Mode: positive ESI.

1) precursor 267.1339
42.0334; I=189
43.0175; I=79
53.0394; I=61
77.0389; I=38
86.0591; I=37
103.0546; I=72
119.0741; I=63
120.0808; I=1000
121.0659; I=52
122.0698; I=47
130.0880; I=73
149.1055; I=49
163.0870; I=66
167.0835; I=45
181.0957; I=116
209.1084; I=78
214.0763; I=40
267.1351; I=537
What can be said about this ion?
Best ion formula, uncertain: C13H19N2O4+. Class: Carboxylic acids and derivatives. (p = 0.52).
Assigned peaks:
267.1351 C13H19N2O4+ (precursor)
163.0870 C9H11N2O+
120.0808 C8H10N+
103.0546 C8H7+
53.0394 C4H5+
43.0175 C2H3O+
42.0334 C2H4N+

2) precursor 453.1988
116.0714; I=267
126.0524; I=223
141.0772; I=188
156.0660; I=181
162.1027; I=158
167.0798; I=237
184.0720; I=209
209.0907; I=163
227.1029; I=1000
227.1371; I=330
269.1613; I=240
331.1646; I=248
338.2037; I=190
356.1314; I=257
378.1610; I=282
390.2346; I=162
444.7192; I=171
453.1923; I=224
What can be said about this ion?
The ion at 227.1029 would be the monomer if this is a proton-bound dimer. By mass alone: 162.1027 C9H12N3+, 156.0660 C7H10NO3+, 141.0772 C5H9N4O+.

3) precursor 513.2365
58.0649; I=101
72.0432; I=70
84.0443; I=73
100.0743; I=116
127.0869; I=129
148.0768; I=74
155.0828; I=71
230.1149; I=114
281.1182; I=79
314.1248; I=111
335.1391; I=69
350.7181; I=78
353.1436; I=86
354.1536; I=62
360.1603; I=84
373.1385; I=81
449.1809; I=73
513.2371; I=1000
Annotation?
By mass alone: 127.0869 C6H11N2O+, 84.0443 C4H6NO+, 58.0649 C3H8N+. Often a marker: 84.0443 (glutamate or glutamine fragment); isomers are possible.

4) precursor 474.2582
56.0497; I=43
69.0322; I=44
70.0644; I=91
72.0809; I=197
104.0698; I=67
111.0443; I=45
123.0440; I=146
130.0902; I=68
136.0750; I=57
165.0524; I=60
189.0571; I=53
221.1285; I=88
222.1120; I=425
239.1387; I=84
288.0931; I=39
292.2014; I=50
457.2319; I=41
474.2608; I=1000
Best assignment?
By mass alone: 123.0440 C7H7O2+, 111.0443 C6H7O2+, 72.0809 C4H10N+, 56.0497 C3H6N+.

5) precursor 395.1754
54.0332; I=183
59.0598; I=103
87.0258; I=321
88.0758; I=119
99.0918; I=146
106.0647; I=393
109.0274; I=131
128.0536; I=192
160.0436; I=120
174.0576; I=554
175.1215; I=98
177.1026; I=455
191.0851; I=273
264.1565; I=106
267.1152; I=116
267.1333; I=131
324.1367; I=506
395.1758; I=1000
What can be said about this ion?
By mass alone: 106.0647 C7H8N+, 99.0918 C5H11N2+, 88.0758 C4H10NO+.

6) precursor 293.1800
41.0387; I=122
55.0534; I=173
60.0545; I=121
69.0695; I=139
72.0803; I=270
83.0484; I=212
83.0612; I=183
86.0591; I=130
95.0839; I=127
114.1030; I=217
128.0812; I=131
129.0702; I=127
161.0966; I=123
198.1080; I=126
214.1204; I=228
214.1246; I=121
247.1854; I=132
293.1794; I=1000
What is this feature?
By mass alone: 129.0702 C10H9+, 114.1030 C5H12N3+, 72.0803 C4H10N+, 69.0695 C5H9+, 41.0387 C3H5+.

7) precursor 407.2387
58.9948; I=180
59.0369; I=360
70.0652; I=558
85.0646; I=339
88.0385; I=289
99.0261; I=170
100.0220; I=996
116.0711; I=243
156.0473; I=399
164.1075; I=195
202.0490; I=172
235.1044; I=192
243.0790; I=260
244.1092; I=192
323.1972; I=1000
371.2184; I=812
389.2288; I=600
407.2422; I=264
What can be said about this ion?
Neutral losses: H2O to 389.2288, 2 H2O to 371.2184. By mass alone: 164.1075 C10H14NO+, 116.0711 C5H10NO2+, 85.0646 C5H9O+, 70.0652 C4H8N+. Often a marker: 70.0652 (proline immonium); isomers are possible.

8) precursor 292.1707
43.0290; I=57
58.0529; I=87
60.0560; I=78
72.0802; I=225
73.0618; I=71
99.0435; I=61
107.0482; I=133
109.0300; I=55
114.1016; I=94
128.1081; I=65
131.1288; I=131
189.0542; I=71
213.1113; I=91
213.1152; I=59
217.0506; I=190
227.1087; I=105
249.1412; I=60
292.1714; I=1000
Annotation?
By mass alone: 131.1288 C5H15N4+.
